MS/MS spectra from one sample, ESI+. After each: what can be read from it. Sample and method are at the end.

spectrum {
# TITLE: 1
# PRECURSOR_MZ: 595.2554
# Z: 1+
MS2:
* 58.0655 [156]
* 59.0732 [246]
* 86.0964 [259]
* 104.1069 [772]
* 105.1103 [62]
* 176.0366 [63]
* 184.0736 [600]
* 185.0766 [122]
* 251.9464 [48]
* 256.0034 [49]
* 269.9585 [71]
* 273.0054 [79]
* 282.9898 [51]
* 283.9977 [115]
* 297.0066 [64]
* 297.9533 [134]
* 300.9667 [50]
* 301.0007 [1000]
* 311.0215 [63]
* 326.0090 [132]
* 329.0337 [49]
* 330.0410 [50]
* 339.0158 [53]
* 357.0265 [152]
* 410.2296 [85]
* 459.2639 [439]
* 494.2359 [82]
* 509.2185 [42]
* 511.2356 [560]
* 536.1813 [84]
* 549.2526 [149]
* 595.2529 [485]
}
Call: Low-mass fragments fit 104.1069 C5H14NO+, 86.0964 C5H12N+, 58.0655 C3H8N+. Possible markers: 104.1069 (choline). Eluted at 1085 s.

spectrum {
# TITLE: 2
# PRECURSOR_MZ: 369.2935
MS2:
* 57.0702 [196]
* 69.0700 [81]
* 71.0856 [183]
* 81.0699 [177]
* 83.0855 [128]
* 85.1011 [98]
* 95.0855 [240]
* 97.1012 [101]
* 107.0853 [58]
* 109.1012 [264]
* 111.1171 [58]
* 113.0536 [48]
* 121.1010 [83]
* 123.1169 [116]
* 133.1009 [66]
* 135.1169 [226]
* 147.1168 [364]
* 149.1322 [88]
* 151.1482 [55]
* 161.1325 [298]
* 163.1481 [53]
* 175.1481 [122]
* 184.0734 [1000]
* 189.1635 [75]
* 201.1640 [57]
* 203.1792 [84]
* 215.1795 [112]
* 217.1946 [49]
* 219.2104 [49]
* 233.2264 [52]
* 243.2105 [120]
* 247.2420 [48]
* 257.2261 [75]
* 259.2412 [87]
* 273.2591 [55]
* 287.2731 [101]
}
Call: Low-mass fragments fit 161.1325 C12H17+, 147.1168 C11H15+, 135.1169 C10H15+, 109.1012 C8H13+, 95.0855 C7H11+. Eluted at 1054 s.

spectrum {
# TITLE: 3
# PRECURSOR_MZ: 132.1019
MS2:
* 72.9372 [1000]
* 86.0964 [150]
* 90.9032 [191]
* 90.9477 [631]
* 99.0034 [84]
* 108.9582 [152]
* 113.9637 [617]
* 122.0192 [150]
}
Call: Composition C6H14NO2+; not identified further. Some main peaks are unassigned, so the spectrum may be mixed. Eluted at 1177 s.

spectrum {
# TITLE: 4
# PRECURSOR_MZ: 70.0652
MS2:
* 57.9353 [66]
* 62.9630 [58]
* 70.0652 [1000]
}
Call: Composition C4H8N+; not identified further. Possibly formed in the source. Eluted at 1029 s.

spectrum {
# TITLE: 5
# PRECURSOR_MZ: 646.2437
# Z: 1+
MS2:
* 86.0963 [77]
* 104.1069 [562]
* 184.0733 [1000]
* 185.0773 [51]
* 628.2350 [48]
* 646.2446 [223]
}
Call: Low-mass fragments fit 104.1069 C5H14NO+, 86.0963 C5H12N+. Possible markers: 104.1069 (choline). Eluted at 838 s.

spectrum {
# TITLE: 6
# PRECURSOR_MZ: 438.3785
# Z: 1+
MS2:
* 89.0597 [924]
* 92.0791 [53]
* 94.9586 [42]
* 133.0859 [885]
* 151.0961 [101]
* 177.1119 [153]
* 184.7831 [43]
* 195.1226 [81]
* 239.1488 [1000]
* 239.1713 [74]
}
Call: Likely formula C23H48O6 ([M+NH4]+, ion C23H52NO6+). Class: Organooxygen compounds. Estimated probability 0.88. Eluted at 958 s.
Ranked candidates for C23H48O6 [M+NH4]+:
- 2-[2-[2-[2-(2-tridecoxyethoxy)ethoxy]ethoxy]ethoxy]ethanol, CCCCCCCCCCCCCOCCOCCOCCOCCOCCO: 20%
- CCCCCCCCCCCC(C)OCCOCCOCCOCCOCCO (in silico): 11%
- other: 69%

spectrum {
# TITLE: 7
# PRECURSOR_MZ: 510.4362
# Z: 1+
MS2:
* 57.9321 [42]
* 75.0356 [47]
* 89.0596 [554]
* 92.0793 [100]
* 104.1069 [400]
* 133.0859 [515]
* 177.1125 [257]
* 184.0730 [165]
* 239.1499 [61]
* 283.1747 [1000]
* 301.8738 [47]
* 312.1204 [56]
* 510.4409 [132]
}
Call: Ion formula probably C27H60NO7+. The call may need more than this one scan. Estimated probability 0.74. Eluted at 958 s.

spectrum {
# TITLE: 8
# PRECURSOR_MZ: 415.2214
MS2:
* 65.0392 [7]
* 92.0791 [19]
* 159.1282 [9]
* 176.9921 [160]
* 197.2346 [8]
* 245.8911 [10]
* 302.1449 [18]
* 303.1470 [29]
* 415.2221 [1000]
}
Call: Fragment formulas: 176.9921 C3H7NaO5P+, 65.0392 C5H5+. Likely formula C19H37O6P ([M+Na]+, ion C19H37NaO6P+). Class: Glycerophospholipids. Estimated probability 0.70. Eluted at 1077 s.
Ranked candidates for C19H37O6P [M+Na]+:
- CPA(16:0/0:0), CCCCCCCCCCCCCCCC(=O)OCC1COP(=O)(O)O1: 39%
- other: 61%

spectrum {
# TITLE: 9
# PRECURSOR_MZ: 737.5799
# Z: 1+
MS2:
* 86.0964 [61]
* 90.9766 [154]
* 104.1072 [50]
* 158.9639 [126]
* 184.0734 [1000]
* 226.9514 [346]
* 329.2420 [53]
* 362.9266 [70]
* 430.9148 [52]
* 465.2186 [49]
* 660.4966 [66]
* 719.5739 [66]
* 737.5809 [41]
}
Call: Low-mass fragments fit 104.1072 C5H14NO+, 86.0964 C5H12N+. Eluted at 1081 s.

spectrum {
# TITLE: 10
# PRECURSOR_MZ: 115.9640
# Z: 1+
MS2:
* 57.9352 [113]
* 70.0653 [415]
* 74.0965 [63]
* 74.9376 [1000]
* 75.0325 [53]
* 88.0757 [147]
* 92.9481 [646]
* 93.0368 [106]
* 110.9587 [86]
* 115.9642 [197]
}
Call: Reads as inorganic or metal-containing ion. Estimated probability 0.80. Eluted at 1054 s.

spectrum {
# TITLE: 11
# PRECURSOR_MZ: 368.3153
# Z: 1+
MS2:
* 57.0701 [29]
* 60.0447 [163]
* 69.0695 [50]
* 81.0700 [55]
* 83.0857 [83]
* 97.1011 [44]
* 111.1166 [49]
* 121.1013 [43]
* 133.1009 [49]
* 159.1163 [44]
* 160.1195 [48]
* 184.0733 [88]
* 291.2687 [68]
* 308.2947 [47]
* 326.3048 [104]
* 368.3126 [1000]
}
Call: Neutral losses: C2H2O to 326.3048, C2H4O2 to 308.2947. Low-mass fragments fit 133.1009 C10H13+, 83.0857 C6H11+, 81.0700 C6H9+, 69.0695 C5H9+, 60.0447 C2H6NO+. Eluted at 952 s.

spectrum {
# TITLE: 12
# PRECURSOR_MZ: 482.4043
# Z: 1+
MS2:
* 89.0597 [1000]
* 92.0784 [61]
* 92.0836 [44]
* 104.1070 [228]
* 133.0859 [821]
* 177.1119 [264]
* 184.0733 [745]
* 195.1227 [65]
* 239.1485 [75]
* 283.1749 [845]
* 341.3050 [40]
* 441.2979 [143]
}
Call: Low-mass fragments fit 133.0859 C6H13O3+, 104.1070 C5H14NO+, 89.0597 C4H9O2+. Possible markers: 133.0859 (polyethylene glycol unit), 104.1070 (choline), 89.0597 (polyethylene glycol unit). Eluted at 958 s.

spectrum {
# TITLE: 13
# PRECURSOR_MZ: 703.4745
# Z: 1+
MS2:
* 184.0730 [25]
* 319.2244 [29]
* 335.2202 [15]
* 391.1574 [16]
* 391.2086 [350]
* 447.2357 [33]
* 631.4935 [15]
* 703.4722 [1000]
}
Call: Fragments: 447.2357 C23H36NaO7+, 391.2086 C20H32NaO6+, 335.2202 C18H32NaO4+, 319.2244 C18H32NaO3+. Ion formula probably C39H68NaO9+. Estimated probability 0.65. Eluted at 1073 s.
Ranked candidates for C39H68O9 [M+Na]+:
- CCCCCCCCCCCCCCCC(=O)OCC(CO)OC(=O)CCCC=CCC1C2CC(OO2)C1C=CC(CCCCC)OO (in silico): 12%
- other: 88%

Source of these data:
Organism: Homo sapiens
Method: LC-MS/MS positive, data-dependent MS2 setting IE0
Material: plasma
Dataset: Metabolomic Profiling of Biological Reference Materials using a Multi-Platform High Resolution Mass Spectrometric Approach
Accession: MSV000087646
